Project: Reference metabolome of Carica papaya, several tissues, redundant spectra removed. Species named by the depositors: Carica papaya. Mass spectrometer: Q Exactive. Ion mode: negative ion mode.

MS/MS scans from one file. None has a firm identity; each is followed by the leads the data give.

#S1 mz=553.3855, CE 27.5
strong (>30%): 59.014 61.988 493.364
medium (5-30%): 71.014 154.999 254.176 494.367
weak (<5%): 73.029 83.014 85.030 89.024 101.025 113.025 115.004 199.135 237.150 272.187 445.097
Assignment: Tentative composition C30H53N2O7-.
Assigned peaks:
- 59.014 = C2H3O2-
- 71.014 = C3H3O2-
- 101.025 = C4H5O3-
- 254.176 = C14H24NO3-
- 493.364 = C28H49N2O5- (loss of C2H4O2)

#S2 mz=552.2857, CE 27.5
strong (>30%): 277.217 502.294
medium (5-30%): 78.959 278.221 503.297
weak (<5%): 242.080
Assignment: A weak lead: LPC 18:3, C26H48NO7P, [M+Cl]-.
Assigned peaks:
- 277.217 = C18H29O2-

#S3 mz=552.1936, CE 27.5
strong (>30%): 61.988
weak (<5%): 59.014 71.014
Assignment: Ranked ion formulas (unconfirmed): C22H34NO15-, score 0.89.

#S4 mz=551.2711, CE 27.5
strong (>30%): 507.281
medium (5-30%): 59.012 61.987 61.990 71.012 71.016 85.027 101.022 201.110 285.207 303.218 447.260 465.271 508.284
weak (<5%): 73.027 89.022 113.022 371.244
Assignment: Losses from the precursor: CO2 to 507.281, C3H2O3 to 465.271.

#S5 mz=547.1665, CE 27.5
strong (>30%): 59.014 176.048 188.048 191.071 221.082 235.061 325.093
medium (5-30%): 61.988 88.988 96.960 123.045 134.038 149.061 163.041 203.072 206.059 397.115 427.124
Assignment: Tentative composition C23H31O15-.
Assigned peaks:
- 59.014 = C2H3O2-
- 88.988 = C2HO4-
- 123.045 = C7H7O2-
- 134.038 = C8H6O2-•
- 149.061 = C9H9O2-
- 163.041 = C9H7O3-
- 176.048 = C10H8O3-•
- 188.048 = C11H8O3-•
- 191.071 = C11H11O3-
- 203.072 = C12H11O3-
- 206.059 = C11H10O4-•
- 221.082 = C12H13O4-
- 235.061 = C12H11O5-
- 325.093 = C15H17O8-
- 397.115 = C18H21O10-
- 427.124 = C19H23O11-

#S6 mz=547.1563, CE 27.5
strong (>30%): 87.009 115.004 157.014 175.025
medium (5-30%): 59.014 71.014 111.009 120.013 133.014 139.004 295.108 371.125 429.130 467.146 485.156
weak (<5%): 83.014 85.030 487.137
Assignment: Tentative composition C25H27N2O12-.
Assigned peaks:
- 59.014 = C2H3O2-
- 71.014 = C3H3O2-
- 83.014 = C4H3O2-
- 85.030 = C4H5O2-
- 87.009 = C3H3O3-
- 111.009 = C5H3O3-
- 115.004 = C4H3O4-
- 133.014 = C4H5O5-
- 157.014 = C6H5O5-
- 175.025 = C6H7O6-
- 295.108 = C17H15N2O3-
- 371.125 = C19H19N2O6-
- 429.130 = C21H21N2O8-
- 467.146 = C24H23N2O8- (loss of CH4O4)
- 485.156 = C24H25N2O9- (loss of CH2O3)
- 487.137 = C23H23N2O10- (loss of C2H4O2)

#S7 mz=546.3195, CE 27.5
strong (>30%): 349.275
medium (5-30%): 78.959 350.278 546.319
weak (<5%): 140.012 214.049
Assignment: Likely formula C27H50NO8P ([M-H]-, ion C27H49NO8P-). Class: Glycerophospholipids.
Assigned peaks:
- 78.959 = O3P-
- 349.275 = C22H37O3-
- 546.319 = C27H49NO8P- precursor
Ranked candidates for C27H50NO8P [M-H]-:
- CCCCCc1oc(CCCCCCCCCCC(=O)OCC(O)COP(=O)(O)OCCN)c(C)c1C (in silico): 9%
- CCCCCc1oc(CCCCCCCCCCC(=O)OC(CO)COP(=O)(O)OCCN)c(C)c1C (in silico): 4%
- something else: 87%

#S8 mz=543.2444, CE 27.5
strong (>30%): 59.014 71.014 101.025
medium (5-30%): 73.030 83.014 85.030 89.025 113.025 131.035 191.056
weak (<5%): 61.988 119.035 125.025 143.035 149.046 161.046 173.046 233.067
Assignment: Likely formula C26H40O12 ([M-H]-, ion C26H39O12-).
Assigned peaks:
- 59.014 = C2H3O2-
- 71.014 = C3H3O2-
- 73.030 = C3H5O2-
- 83.014 = C4H3O2-
- 85.030 = C4H5O2-
- 89.025 = C3H5O3-
- 101.025 = C4H5O3-
- 113.025 = C5H5O3-
- 119.035 = C4H7O4-
- 131.035 = C5H7O4-
- 191.056 = C7H11O6-
- 233.067 = C9H13O7-

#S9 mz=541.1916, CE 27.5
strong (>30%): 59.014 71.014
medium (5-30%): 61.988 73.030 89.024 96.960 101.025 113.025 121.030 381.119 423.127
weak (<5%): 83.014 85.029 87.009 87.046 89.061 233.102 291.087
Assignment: Fragments with one fitting formula: 113.025 C5H5O3-, 101.025 C4H5O3-, 89.024 C3H5O3-, 73.030 C3H5O2-, 71.014 C3H3O2-, 59.014 C2H3O2-.

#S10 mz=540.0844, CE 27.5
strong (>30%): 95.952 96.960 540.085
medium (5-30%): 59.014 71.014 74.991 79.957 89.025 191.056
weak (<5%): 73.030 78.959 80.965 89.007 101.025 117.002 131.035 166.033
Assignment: Ranked ion formulas (unconfirmed): C19H26NO13S2-, score 0.89. Assuming C19H26NO13S2-: main product ions: 117.002 C4H5O2S-, 96.960 HO4S-, 89.025 C3H5O3-, 74.991 C2H3OS-, 71.014 C3H3O2-, 59.014 C2H3O2-.

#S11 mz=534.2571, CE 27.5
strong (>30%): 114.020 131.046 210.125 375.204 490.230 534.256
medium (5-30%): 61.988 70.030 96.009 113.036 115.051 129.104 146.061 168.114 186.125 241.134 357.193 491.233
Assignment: Fragments with one fitting formula: 168.114 C8H14N3O-, 129.104 C6H13N2O-, 115.051 C4H7N2O2-, 114.020 C4H4NO3-, 113.036 C4H5N2O2-, 96.009 C4H2NO2-, 70.030 C3H4NO-. Ranked ion formulas (unconfirmed): C25H36N5O8-, score 0.16.

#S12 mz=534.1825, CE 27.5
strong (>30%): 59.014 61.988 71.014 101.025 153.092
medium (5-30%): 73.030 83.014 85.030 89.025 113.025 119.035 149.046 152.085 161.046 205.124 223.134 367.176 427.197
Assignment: Ranked ion formulas (unconfirmed): C22H32NO14-, score 0.90. Assuming C22H32NO14-: fragment formulas: 427.197 C21H31O9-, 367.176 C19H27O7-, 223.134 C13H19O3-, 205.124 C13H17O2-, 161.046 C6H9O5-, 153.092 C9H13O2-, 149.046 C5H9O5-, 119.035 C4H7O4-, 113.025 C5H5O3-, 101.025 C4H5O3-, 89.025 C3H5O3-, 85.030 C4H5O2-, 83.014 C4H3O2-, 73.030 C3H5O2-, 71.014 C3H3O2-, 59.014 C2H3O2-.

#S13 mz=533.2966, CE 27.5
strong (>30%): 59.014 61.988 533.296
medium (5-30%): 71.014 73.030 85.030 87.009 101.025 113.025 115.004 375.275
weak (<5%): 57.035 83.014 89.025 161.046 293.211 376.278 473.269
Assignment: Fragments with one fitting formula: 115.004 C4H3O4-, 113.025 C5H5O3-, 101.025 C4H5O3-, 89.025 C3H5O3-, 87.009 C3H3O3-, 85.030 C4H5O2-, 73.030 C3H5O2-, 71.014 C3H3O2-, 59.014 C2H3O2-.

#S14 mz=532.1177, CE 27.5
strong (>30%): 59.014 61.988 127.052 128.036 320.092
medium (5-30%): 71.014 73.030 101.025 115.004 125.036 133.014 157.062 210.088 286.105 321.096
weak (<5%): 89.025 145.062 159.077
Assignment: Fragments with one fitting formula: 157.062 C6H9N2O3-, 128.036 C5H6NO3-, 127.052 C5H7N2O2-, 125.036 C5H5N2O2-, 115.004 C4H3O4-, 101.025 C4H5O3-, 73.030 C3H5O2-, 71.014 C3H3O2-, 59.014 C2H3O2-.

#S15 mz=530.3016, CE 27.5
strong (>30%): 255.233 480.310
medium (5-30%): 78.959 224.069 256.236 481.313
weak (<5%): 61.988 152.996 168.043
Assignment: Probably LPC 16:0, C24H50NO7P, as [M+Cl]-.
Assigned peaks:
- 255.233 = C16H31O2-

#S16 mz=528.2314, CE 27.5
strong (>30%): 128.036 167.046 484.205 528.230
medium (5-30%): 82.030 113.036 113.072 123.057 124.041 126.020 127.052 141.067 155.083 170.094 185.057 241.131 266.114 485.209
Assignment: Fragments with one fitting formula: 170.094 C7H12N3O2-, 155.083 C7H11N2O2-, 141.067 C6H9N2O2-, 128.036 C5H6NO3-, 127.052 C5H7N2O2-, 126.020 C5H4NO3-, 124.041 C6H6NO2-, 123.057 C6H7N2O-, 113.072 C5H9N2O-, 113.036 C4H5N2O2-, 82.030 C4H4NO-. Ranked ion formulas (unconfirmed): C22H34N5O10-, score 0.10.

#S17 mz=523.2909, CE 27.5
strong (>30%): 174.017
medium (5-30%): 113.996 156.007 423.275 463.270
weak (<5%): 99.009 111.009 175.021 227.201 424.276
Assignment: Likely formula C28H44O9 ([M-H]-, ion C28H43O9-).
Assigned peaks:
- 113.996 = C4H2O4-•
- 156.007 = C6H4O5-•
- 174.017 = C6H6O6-•
- 227.201 = C14H27O2-
- 423.275 = C24H39O6-
- 463.270 = C26H39O7- (loss of C2H4O2)

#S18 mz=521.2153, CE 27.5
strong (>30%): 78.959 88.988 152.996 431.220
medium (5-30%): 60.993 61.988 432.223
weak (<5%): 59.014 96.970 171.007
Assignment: Tentative composition C23H38O11P-.
Assigned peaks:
- 60.993 = CHO3-
- 78.959 = O3P-
- 88.988 = C2HO4-
- 96.970 = H2O4P-
- 152.996 = C3H6O5P-
- 431.220 = C21H36O7P- (loss of C2H2O4)

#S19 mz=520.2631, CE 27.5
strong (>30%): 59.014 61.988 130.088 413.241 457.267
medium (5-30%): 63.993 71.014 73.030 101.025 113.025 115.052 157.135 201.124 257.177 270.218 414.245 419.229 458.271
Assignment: Fragments with one fitting formula: 157.135 C8H17N2O-, 130.088 C6H12NO2-, 115.052 C4H7N2O2-, 113.025 C5H5O3-, 101.025 C4H5O3-, 73.030 C3H5O2-, 71.014 C3H3O2-, 59.014 C2H3O2-. Ranked ion formulas (unconfirmed): C30H38N3O3S-, score 0.32; C21H38N5O10-, score 0.10.

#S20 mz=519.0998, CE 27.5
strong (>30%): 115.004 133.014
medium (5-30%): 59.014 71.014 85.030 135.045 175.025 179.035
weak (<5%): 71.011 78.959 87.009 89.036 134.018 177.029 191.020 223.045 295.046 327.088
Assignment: Fragments with one fitting formula: 115.004 C4H3O4-, 85.030 C4H5O2-, 71.014 C3H3O2-, 59.014 C2H3O2-.

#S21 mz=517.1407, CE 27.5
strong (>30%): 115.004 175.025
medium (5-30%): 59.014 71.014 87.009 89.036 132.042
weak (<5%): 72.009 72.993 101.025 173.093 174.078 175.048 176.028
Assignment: Fragments with one fitting formula: 115.004 C4H3O4-, 87.009 C3H3O3-, 71.014 C3H3O2-, 59.014 C2H3O2-. Ranked ion formulas (unconfirmed): C19H25N4O13-, score 0.13.

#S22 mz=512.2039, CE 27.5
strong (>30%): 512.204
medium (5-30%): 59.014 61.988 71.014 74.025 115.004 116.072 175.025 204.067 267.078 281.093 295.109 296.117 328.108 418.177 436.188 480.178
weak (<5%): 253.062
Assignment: Losses from the precursor: CH4O to 480.178. Fragments with one fitting formula: 116.072 C5H10NO2-, 115.004 C4H3O4-, 74.025 C2H4NO2-, 71.014 C3H3O2-, 59.014 C2H3O2-. Commonly read as 74.025 (glycinate), though other structures fit. Ranked ion formulas (unconfirmed): C26H30N3O8-, score 0.41.

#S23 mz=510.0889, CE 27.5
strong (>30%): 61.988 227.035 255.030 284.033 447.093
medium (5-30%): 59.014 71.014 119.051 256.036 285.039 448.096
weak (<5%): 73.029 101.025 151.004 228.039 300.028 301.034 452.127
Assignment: Fragments with one fitting formula: 71.014 C3H3O2-, 59.014 C2H3O2-.

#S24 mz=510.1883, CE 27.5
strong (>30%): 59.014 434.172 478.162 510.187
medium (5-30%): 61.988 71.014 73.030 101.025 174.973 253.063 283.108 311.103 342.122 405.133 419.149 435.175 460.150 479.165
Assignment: Losses from the precursor: CH4O to 478.162. Fragments with one fitting formula: 101.025 C4H5O3-, 73.030 C3H5O2-, 71.014 C3H3O2-, 59.014 C2H3O2-. Ranked ion formulas (unconfirmed): C26H28N3O8-, score 0.42.

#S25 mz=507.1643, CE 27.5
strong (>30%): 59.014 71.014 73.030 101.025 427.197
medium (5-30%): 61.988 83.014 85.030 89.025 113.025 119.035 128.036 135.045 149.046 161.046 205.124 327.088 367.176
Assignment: Losses from the precursor: HPO3 to 427.197. Fragments with one fitting formula: 128.036 C5H6NO3-, 113.025 C5H5O3-, 101.025 C4H5O3-, 89.025 C3H5O3-, 85.030 C4H5O2-, 83.014 C4H3O2-, 73.030 C3H5O2-, 71.014 C3H3O2-, 59.014 C2H3O2-. Commonly read as 113.025 (hexuronic acid or hexose fragment), though other structures fit. Ranked ion formulas (unconfirmed): C20H31N2O11S-, score 0.31.
